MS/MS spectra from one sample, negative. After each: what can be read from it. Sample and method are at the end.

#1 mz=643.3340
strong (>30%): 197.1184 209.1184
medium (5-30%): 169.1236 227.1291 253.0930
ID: C32H51O13-; most likely C32H52O13 as [M-H]-. No structure assigned. Confidence 0.72. CE 27.5.
Peak assignments: m/z 169.1236 C10H17O2-; m/z 197.1184 C11H17O3-; m/z 209.1184 C12H17O3-; m/z 227.1291 C12H19O4-; m/z 253.0930 C9H17O8-

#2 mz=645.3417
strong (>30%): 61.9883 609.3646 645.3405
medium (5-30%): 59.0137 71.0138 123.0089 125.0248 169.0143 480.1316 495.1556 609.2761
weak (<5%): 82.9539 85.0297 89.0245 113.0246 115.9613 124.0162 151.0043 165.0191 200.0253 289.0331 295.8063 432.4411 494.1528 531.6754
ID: Best ion formula, uncertain: C34H50ClN4O6-. Confidence 0.64. CE 27.5.
Peak assignments: m/z 59.0137 C2H3O2-; m/z 71.0138 C3H3O2-; m/z 82.9539 ClO3-; m/z 85.0297 C4H5O2-; m/z 89.0245 C3H5O3-; m/z 113.0246 C5H5O3-; m/z 124.0162 C4H2N3O2-; m/z 125.0248 C6H5O3-; m/z 609.3646 C34H49N4O6-; m/z 645.3405 C34H50ClN4O6- (precursor)

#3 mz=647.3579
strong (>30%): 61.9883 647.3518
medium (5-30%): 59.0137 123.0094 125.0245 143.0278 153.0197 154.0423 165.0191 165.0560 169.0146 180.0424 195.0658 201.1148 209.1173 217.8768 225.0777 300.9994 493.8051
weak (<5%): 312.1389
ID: Small ions: 125.0245 C6H5O3-, 59.0137 C2H3O2-. CE 27.5.

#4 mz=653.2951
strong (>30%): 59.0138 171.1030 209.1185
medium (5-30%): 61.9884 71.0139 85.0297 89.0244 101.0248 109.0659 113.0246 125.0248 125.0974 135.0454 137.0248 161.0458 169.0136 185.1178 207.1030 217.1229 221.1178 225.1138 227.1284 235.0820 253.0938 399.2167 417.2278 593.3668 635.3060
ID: Ranked ion formulas (unconfirmed): C36H45O11- 0.18. Small ions: 171.1030 C9H15O3-, 161.0458 C6H9O5-, 125.0974 C8H13O-, 125.0248 C6H5O3-, 113.0246 C5H5O3-, 109.0659 C7H9O-, 101.0248 C4H5O3-, 89.0244 C3H5O3-, 85.0297 C4H5O2-, 71.0139 C3H3O2-, 59.0138 C2H3O2-. CE 27.5.

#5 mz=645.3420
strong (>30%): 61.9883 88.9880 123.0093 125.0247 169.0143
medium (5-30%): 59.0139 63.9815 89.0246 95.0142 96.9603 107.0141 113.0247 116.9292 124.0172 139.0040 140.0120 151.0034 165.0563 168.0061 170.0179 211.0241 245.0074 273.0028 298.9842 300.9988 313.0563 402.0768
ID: Small ions: 125.0247 C6H5O3-, 113.0247 C5H5O3-, 95.0142 C5H3O2-, 89.0246 C3H5O3-, 59.0139 C2H3O2-. CE 27.5.

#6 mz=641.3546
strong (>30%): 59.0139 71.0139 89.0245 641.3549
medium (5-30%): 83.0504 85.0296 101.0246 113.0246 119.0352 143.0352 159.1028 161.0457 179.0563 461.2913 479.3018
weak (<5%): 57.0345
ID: [M-H]- of C33H54O12; a weak lead is CC(C)(O)CCC(O)C(C)(OC1OC(CO)C(O)C(O)C1O)C1CCC2(O)C3=CC(=O)C4CC(O)C(O)CC4(C)C3CCC12C or something close to it. Class: Steroids and steroid derivatives. Confidence 0.50. CE 27.5.
Peak assignments: m/z 57.0345 C3H5O-; m/z 59.0139 C2H3O2-; m/z 71.0139 C3H3O2-; m/z 83.0504 C5H7O-; m/z 85.0296 C4H5O2-; m/z 89.0245 C3H5O3-; m/z 101.0246 C4H5O3-; m/z 113.0246 C5H5O3-; m/z 119.0352 C4H7O4-; m/z 143.0352 C6H7O4-; m/z 159.1028 C8H15O3-; m/z 161.0457 C6H9O5-; m/z 179.0563 C6H11O6-; m/z 461.2913 C27H41O6-; m/z 479.3018 C27H43O7-; m/z 641.3549 C33H53O12- (precursor)

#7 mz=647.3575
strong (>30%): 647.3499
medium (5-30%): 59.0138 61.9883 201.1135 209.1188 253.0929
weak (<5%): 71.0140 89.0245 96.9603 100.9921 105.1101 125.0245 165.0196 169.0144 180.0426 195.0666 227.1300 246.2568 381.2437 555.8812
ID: Small ions: 125.0245 C6H5O3-, 89.0245 C3H5O3-, 71.0140 C3H3O2-, 59.0138 C2H3O2-. CE 27.5.

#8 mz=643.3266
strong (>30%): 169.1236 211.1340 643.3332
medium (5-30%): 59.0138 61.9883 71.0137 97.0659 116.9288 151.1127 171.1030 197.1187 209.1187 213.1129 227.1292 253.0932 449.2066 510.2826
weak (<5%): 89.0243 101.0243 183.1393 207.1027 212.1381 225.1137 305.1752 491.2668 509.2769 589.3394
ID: Ranked ion formulas (unconfirmed): C31H51N2O10S- 0.45. Small ions: 171.1030 C9H15O3-, 169.1236 C10H17O2-, 101.0243 C4H5O3-, 97.0659 C6H9O-, 71.0137 C3H3O2-, 59.0138 C2H3O2-. CE 27.5.

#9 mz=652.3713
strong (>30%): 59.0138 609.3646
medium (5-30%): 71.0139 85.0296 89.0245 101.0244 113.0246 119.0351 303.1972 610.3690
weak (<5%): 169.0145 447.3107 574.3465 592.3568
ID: Ranked ion formulas (unconfirmed): C34H54NO11- 0.64. Under C34H54NO11-: fragments: 609.3646 C33H53O10-, 447.3107 C27H43O5-, 303.1972 C19H27O3-, 169.0145 C7H5O5-, 119.0351 C4H7O4-, 113.0246 C5H5O3-, 101.0244 C4H5O3-, 89.0245 C3H5O3-, 85.0296 C4H5O2-, 71.0139 C3H3O2-, 59.0138 C2H3O2-. Losses from the precursor: HNCO to 609.3646. CE 27.5.

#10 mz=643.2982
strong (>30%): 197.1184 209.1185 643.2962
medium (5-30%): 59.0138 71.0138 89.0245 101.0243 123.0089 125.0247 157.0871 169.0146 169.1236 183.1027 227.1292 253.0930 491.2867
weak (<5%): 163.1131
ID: Best ion formula, uncertain: C31H47O14-. Confidence 0.69. CE 27.5.
Peak assignments: m/z 59.0138 C2H3O2-; m/z 71.0138 C3H3O2-; m/z 89.0245 C3H5O3-; m/z 101.0243 C4H5O3-; m/z 125.0247 C6H5O3-; m/z 157.0871 C8H13O3-; m/z 163.1131 C11H15O-; m/z 169.0146 C7H5O5-; m/z 169.1236 C10H17O2-; m/z 183.1027 C10H15O3-; m/z 197.1184 C11H17O3-; m/z 209.1185 C12H17O3-; m/z 227.1292 C12H19O4-; m/z 253.0930 C9H17O8-; m/z 491.2867 C24H43O10-; m/z 643.2962 C31H47O14- (precursor)

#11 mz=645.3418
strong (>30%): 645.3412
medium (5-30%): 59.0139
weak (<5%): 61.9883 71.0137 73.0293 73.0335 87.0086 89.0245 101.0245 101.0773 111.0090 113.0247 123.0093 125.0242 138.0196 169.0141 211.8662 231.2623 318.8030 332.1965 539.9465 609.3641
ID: Small ions: 113.0247 C5H5O3-, 111.0090 C5H3O3-, 101.0245 C4H5O3-, 89.0245 C3H5O3-, 87.0086 C3H3O3-, 73.0293 C3H5O2-, 71.0137 C3H3O2-, 59.0139 C2H3O2-. Possible markers: 89.0245 (lactate). CE 27.5.

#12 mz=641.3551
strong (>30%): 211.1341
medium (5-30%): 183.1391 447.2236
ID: Ranked ion formulas (unconfirmed): C33H53O12- 0.82. Under C33H53O12-: fragment formulas: 447.2236 C21H35O10-, 211.1341 C12H19O3-, 183.1391 C11H19O2-. CE 27.5.

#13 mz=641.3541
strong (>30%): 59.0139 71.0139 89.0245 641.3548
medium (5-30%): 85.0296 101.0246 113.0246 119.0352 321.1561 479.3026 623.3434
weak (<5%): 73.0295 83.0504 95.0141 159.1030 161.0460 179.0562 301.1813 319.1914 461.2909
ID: [M-H]- of C33H54O12; a weak lead is CC(C)(O)CCC(O)C(C)(OC1OC(CO)C(O)C(O)C1O)C1CCC2(O)C3=CC(=O)C4CC(O)C(O)CC4(C)C3CCC12C or something close to it. Class: Steroids and steroid derivatives. Confidence 0.50. CE 27.5.
Peak assignments: m/z 59.0139 C2H3O2-; m/z 71.0139 C3H3O2-; m/z 73.0295 C3H5O2-; m/z 83.0504 C5H7O-; m/z 85.0296 C4H5O2-; m/z 89.0245 C3H5O3-; m/z 95.0141 C5H3O2-; m/z 101.0246 C4H5O3-; m/z 113.0246 C5H5O3-; m/z 119.0352 C4H7O4-; m/z 159.1030 C8H15O3-; m/z 161.0460 C6H9O5-; m/z 179.0562 C6H11O6-; m/z 301.1813 C19H25O3-; m/z 319.1914 C19H27O4-; m/z 321.1561 C14H25O8-; m/z 461.2909 C27H41O6-; m/z 479.3026 C27H43O7-; m/z 623.3434 C33H51O11-; m/z 641.3548 C33H53O12- (precursor)

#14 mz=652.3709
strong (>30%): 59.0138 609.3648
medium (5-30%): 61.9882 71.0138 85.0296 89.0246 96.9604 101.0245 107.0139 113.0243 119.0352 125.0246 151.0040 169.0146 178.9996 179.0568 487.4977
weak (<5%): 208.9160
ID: Ranked ion formulas (unconfirmed): C34H54NO11- 0.85. Under C34H54NO11-: assigned ions: 609.3648 C33H53O10-, 179.0568 C6H11O6-, 169.0146 C7H5O5-, 125.0246 C6H5O3-, 119.0352 C4H7O4-, 113.0243 C5H5O3-, 101.0245 C4H5O3-, 89.0246 C3H5O3-, 85.0296 C4H5O2-, 71.0138 C3H3O2-, 59.0138 C2H3O2-. Losses from the precursor: HNCO to 609.3648. CE 27.5.

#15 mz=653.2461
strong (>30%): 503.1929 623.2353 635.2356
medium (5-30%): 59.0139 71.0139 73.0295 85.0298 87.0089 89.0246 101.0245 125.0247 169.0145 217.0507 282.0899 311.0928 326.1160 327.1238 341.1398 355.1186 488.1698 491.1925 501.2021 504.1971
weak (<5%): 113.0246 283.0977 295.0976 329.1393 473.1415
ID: [M-H]- of C31H42O15; a weak lead is COc1cc(C2Oc3c(OC)cc(CCCO)cc3C2COC2OC(COC3OCC(O)(CO)C3O)C(O)C(O)C2O)ccc1O or something close to it. Confidence 0.51. CE 27.5.
Peak assignments: m/z 59.0139 C2H3O2-; m/z 71.0139 C3H3O2-; m/z 73.0295 C3H5O2-; m/z 85.0298 C4H5O2-; m/z 87.0089 C3H3O3-; m/z 89.0246 C3H5O3-; m/z 101.0245 C4H5O3-; m/z 113.0246 C5H5O3-; m/z 125.0247 C6H5O3-; m/z 169.0145 C7H5O5-; m/z 217.0507 C12H9O4-; m/z 283.0977 C17H15O4-; m/z 295.0976 C18H15O4-; m/z 311.0928 C18H15O5-; m/z 326.1160 C19H18O5-•; m/z 327.1238 C19H19O5-; m/z 329.1393 C19H21O5-; m/z 341.1398 C20H21O5-; m/z 355.1186 C20H19O6-; m/z 491.1925 C25H31O10-; m/z 503.1929 C26H31O10-; m/z 623.2353 C30H39O14-; m/z 635.2356 C31H39O14-

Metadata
Study organism: Stachyurus yunnanensis
Acquired on: Q Exactive
Title: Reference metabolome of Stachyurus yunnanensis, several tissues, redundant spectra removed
